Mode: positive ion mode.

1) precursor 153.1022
107.0590 171 | 108.0774 54 | 110.0358 55 | 121.0779 129 | 122.0827 138 | 123.0915 427 C7H11N2+ (loss of CH2O) | 135.0923 999 C8H11N2+ (loss of H2O) | 136.0910 52 | 140.0739 51 | 151.1252 142
Best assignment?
Ion formula probably C8H13N2O+. The call may need more than this one scan. Confidence 0.59. It comes off at 65 s.
Possible structures for C8H12N2O [M+H]+ (probability): 2-(3,6-dimethylpyrazin-2-yl)ethanol, Cc1cnc(C)c(CCO)n1 (18%); 2-(5,6-dimethylpyrazin-2-yl)ethanol, Cc1ncc(CCO)nc1C (4%); Cc1cnc(CCO)c(C)n1 (in silico) (3%); none of these (75%)

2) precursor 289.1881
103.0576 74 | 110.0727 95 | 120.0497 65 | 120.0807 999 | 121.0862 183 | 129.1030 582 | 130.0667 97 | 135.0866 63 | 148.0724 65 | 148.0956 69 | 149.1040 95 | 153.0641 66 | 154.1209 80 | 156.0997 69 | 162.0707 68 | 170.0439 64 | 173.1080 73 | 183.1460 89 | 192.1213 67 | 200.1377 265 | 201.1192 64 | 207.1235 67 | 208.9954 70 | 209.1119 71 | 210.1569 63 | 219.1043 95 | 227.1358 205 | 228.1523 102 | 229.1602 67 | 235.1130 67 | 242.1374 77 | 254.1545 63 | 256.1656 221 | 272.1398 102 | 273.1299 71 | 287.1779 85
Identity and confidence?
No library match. Ranked ion formulas (unconfirmed): C17H25N2O2+ 0.08. It comes off at 173 s.

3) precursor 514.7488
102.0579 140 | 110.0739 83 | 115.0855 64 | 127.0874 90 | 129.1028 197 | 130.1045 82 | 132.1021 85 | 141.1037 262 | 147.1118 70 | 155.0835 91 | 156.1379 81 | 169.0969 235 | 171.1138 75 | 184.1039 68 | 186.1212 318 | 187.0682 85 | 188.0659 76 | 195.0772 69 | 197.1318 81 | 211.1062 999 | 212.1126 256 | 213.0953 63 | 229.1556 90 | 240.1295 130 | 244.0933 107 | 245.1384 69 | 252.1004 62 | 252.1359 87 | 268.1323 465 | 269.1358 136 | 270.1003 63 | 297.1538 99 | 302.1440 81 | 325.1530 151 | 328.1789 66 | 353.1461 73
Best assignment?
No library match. No formula scored well. Small ions: 147.1118 C6H15N2O2+, 141.1037 C7H13N2O+, 115.0855 C5H11N2O+. It comes off at 178 s.

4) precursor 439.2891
99.0418 46 | 125.0617 49 | 126.0355 61 | 127.0380 43 | 129.1021 85 C6H13N2O+ | 138.0600 42 | 159.0488 52 | 167.1218 105 | 169.1251 59 | 180.0595 68 | 181.0799 42 | 181.1068 53 C7H17O5+ | 183.1495 275 C10H19N2O+ | 184.0988 43 C9H14NO3+ | 184.1539 78 | 195.1103 85 C5H15N4O4+ | 195.1472 57 C6H19N4O3+ | 197.1676 49 | 201.1140 51 | 211.1476 135 C16H19+ | 214.1333 46 C13H16N3+ | 216.1324 47 | 229.1276 108 | 229.1539 999 C11H21N2O3+ | 230.1555 70 | 237.1466 54 C9H21N2O5+ | 248.1755 43 C14H22N3O+ (loss of C8H17NO4) | 256.0882 42 | 267.0443 55 | 275.1404 72 | 287.1741 69 | 294.1099 93 | 311.1101 49 | 326.2124 294 C21H28NO2+ (loss of CH11N3O3) | 327.2123 70 | 346.1989 42
Best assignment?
Ion formula probably C22H39N4O5+. Confidence 0.58. It comes off at 189 s.
Possible structures for C22H38N4O5 [M+H]+ (probability): CC(C)CC(N)C(=O)N1CCCC1C(=O)N1CCCC1C(=O)NC(CC(C)C)C(=O)O (6%); CCC(C)C(N)C(=O)N1CCCC1C(=O)N1CCCC1C(=O)NC(C(=O)O)C(C)CC (in silico) (5%); CCC(C)C(N)C(=O)N1CCCC1C(=O)N1CCCC1C(=O)NC(CC(C)C)C(=O)O (in silico) (3%); none of these (86%)

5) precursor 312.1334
120.0130 52 | 128.0260 77 | 129.0705 89 C10H9+ (loss of C7H9N3O3) | 130.0714 53 | 136.0868 52 C7H10N3+ (loss of C10H8O3) | 140.0668 61 | 143.0809 82 C6H11N2O2+ (loss of C11H7NO) | 144.0810 89 C10H10N+ (loss of C7H8N2O3) | 146.0602 240 C9H8NO+ (loss of C8H10N2O2) | 147.1000 53 | 156.0795 568 | 157.0598 85 C6H9N2O3+ (loss of C11H9N) | 168.0795 59 | 170.0715 55 C10H8N3+ (loss of C7H10O3) | 178.0842 56 | 180.0842 123 | 188.0679 165 | 194.0836 102 | 194.1018 146 | 195.0952 95 | 196.0897 68 | 214.0757 54 | 223.0858 54 C14H11N2O+ (loss of C3H7NO2) | 223.1233 80 C15H15N2+ (loss of C2H3NO3) | 232.0750 55 C16H10NO+ (loss of CH8N2O2) | 234.0648 52 C14H8N3O+ (loss of C3H10O2) | 241.1012 80 | 249.0959 86 | 250.1064 52 | 251.1192 130 C16H15N2O+ (loss of CH3NO2) | 269.1007 55 | 273.0766 53 | 295.1083 999 C17H15N2O3+ (loss of NH3) | 296.1104 233 | 297.1115 65 | 312.1338 219 C17H18N3O3+ precursor
What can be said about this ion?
C17H18N3O3+; most likely C17H17N3O3 as [M+H]+. No structure assigned. Confidence 0.76. It comes off at 229 s.

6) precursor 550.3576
96.0928 43 | 99.0802 47 C6H11O+ | 102.0353 68 C7H4N+ | 102.0559 467 C4H8NO2+ | 103.0529 55 | 109.0272 44 | 120.0671 999 C4H10NO3+ | 121.0521 34 | 121.1064 57 | 144.1113 38 | 163.0676 37 | 163.1477 61 C12H19+ | 199.1369 34 | 220.0720 35 | 251.2363 113 C17H31O+ | 258.9286 39 | 284.2856 39 | 315.1723 55 | 324.2567 39 | 334.1974 52 | 337.2024 41 | 352.2875 180 C21H38NO3+ (loss of C6H14O7) | 353.2779 186 | 370.2919 392 | 371.3079 54 | 428.2595 48 | 453.4711 35 | 491.2565 50 | 492.1765 34
Best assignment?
C27H52NO10+; most likely C27H51NO10 as [M+H]+. No structure assigned. Confidence 0.83. It comes off at 279 s.

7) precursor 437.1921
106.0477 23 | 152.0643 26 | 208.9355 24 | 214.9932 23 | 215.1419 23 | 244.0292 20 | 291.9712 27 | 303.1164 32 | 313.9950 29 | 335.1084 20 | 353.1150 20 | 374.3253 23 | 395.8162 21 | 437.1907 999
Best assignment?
Ion formula probably C24H30NaO6+. This ion alone may not settle the call. It comes off at 324 s.

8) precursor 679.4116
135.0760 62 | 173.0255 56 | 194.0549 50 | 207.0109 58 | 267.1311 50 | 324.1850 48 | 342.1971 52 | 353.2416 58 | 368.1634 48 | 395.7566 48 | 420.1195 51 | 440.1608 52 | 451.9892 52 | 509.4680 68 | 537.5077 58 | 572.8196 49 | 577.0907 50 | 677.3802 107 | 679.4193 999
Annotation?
Ion formula probably C39H60NaO8+. This ion alone may not settle the call. It comes off at 446 s.

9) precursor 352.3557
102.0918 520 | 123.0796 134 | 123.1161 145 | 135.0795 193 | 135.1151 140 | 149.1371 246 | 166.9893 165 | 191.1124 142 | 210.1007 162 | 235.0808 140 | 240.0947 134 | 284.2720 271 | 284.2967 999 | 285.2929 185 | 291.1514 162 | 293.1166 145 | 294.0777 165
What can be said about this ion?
The ion is C23H46NO+. A better scan would help confirm this. Some main peaks are unassigned, so the spectrum may be mixed. It comes off at 521 s.

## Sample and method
Species: Bacillus subtilis
MS platform: maXis
Study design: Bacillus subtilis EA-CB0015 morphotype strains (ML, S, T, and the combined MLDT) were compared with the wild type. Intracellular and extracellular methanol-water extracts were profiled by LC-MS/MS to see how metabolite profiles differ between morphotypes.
Sample: strain: EA-CB0015; genotype: morphotype T
Project: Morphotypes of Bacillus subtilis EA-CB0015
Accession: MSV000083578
